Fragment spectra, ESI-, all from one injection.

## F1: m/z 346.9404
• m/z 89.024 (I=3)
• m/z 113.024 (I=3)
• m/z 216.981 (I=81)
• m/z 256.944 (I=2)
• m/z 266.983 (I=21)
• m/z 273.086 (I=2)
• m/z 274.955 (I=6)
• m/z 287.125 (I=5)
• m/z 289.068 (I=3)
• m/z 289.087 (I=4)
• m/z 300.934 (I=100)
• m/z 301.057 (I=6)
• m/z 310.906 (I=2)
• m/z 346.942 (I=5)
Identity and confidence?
Tentative formulas, best first: C9H9Cl2O8S- (66% of fragment height). Precursor loses CH2O2 to 300.934, SO3 to 266.983. Collision energy 15.

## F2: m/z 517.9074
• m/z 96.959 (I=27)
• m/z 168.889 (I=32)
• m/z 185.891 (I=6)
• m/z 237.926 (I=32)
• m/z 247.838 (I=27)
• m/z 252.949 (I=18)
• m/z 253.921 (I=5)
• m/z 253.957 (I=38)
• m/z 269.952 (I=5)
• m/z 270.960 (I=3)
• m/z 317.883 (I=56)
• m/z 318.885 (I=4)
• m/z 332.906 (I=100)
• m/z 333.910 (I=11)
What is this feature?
Likely inorganic or metal-containing ion. A better scan would help confirm this. Confidence 0.78. Collision energy 50.

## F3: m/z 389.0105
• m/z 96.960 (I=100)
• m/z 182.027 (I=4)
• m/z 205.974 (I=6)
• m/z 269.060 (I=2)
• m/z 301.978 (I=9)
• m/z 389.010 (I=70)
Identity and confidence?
Likely inorganic or metal-containing ion. Confidence 0.80. Collision energy 10.

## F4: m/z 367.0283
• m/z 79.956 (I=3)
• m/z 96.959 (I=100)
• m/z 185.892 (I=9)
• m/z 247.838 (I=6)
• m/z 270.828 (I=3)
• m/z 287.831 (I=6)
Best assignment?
Likely inorganic or metal-containing ion. Confidence 0.80. Collision energy 50.

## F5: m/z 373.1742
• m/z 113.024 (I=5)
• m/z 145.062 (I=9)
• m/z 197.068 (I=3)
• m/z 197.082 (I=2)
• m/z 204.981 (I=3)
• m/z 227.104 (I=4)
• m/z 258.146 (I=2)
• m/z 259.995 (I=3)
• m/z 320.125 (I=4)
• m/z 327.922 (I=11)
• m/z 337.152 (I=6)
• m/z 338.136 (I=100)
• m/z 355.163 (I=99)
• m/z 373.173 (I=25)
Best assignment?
Ion formula probably C15H25N4O7-. The call may need more than this one scan. Confidence 0.60. Collision energy 20.
Fragment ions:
373.173 precursor
355.163 C15H23N4O6- loss of H2O
338.136 C15H20N3O6- loss of H2O + NH3
337.152 C15H21N4O5- loss of 2 H2O
320.125 C15H18N3O5- loss of 2 H2O + NH3
145.062 C5H9N2O3-
113.024 C5H5O3-

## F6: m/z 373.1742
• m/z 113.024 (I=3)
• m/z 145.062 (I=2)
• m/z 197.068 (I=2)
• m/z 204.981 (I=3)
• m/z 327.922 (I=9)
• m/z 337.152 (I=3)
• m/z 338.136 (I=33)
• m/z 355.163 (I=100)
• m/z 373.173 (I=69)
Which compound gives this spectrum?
Tentative formulas, best first: C15H25N4O7- (77% of fragment height). Precursor loses H2O to 355.163, H2O + NH3 to 338.136. Collision energy 15.

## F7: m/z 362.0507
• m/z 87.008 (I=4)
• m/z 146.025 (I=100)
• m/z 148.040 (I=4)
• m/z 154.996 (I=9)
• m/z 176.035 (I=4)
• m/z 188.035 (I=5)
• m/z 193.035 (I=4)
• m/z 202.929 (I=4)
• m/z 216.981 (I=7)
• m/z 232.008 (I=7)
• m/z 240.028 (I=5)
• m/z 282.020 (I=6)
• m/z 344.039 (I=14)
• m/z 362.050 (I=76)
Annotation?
Ion formula probably C20H12NO4S-. Confidence 0.53. Collision energy 25.
Fragment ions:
362.050 precursor
232.008 C11H6NO3S-
188.035 C10H6NO3-
176.035 C9H6NO3-
87.008 C3H3O3-

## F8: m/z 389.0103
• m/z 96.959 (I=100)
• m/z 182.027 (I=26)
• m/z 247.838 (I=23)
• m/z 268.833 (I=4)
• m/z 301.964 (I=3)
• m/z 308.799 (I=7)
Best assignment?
Likely inorganic or metal-containing ion. Confidence 0.80. Collision energy 30.

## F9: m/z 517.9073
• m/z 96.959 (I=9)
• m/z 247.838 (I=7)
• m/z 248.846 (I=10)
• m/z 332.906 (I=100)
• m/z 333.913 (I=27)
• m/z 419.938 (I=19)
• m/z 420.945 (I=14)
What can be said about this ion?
Likely inorganic or metal-containing ion. Confidence 0.80. Collision energy 25.

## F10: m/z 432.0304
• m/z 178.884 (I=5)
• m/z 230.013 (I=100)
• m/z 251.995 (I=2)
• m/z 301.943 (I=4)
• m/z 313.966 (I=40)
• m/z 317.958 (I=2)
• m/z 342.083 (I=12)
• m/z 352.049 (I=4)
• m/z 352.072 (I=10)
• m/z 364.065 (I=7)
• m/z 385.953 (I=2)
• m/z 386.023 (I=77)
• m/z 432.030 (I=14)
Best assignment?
Precursor loses CH2O2 to 386.023. Collision energy 15.

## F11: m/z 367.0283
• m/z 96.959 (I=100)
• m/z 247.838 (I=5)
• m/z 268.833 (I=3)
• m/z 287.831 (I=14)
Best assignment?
Likely inorganic or metal-containing ion. Confidence 0.80. Collision energy 30.

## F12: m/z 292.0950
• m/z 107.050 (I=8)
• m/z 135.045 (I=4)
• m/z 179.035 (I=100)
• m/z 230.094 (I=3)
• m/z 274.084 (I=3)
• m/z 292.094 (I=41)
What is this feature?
Tentative formulas, best first: C11H19NO6P- (95% of fragment height). Collision energy 15.

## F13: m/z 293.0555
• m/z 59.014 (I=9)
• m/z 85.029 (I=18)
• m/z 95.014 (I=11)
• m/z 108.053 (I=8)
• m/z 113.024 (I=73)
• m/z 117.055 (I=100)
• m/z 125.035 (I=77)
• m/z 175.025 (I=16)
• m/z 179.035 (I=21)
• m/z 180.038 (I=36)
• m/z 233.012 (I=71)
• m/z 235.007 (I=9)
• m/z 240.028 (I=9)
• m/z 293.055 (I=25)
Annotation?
Tentative formulas, best first: C9H14N2O7P- (81% of fragment height). Low-mass fragments fit 117.055 C5H9O3-, 113.024 C5H5O3-, 95.014 C5H3O2-, 85.029 C4H5O2-, 59.014 C2H3O2-. Collision energy 20.

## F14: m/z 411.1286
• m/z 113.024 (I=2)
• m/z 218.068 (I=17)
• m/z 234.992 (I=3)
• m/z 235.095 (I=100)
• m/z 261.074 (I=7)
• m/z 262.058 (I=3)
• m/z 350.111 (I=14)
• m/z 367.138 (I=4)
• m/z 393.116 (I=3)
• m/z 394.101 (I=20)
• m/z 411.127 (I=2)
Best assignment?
Tentative formulas, best first: C19H22F2N2O4P- (100% of fragment height). Top candidate: [M-H]- of C19H23F2N2O4P. Under C19H22F2N2O4P-: fragments: 394.101 C19H19F2NO4P-, 235.095 C14H13F2O-. Precursor loses NH3 to 394.101. Collision energy 30.

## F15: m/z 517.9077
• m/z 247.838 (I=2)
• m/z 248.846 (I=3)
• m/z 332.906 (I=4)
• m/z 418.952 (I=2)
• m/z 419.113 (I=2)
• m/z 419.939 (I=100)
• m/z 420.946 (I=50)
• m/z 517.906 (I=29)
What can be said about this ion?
Likely inorganic or metal-containing ion. Confidence 0.80. Collision energy 10.

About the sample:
Species named by the depositors: Homo sapiens
Project: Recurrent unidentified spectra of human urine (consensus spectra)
